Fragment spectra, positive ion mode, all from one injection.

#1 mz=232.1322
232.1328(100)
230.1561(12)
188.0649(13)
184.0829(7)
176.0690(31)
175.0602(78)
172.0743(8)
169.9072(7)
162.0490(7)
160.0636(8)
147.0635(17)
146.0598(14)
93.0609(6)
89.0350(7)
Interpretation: Ion formula probably C14H18NO2+. This scan alone may not settle the call. Eluted at 3.5 min.

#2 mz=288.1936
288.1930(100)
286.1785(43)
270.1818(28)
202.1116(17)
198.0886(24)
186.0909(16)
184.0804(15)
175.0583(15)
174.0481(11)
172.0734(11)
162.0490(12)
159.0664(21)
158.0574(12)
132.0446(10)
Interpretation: Ion formula probably C18H26NO2+. Eluted at 3.6 min.

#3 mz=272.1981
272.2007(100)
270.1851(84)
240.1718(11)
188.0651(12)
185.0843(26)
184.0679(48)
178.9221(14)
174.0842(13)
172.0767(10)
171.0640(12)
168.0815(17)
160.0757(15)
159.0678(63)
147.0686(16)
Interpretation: Ion formula probably C18H26NO+. Eluted at 3.6 min.

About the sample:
Sample origin: Pseudomonas aeruginosa
MS platform: microTOF LC
This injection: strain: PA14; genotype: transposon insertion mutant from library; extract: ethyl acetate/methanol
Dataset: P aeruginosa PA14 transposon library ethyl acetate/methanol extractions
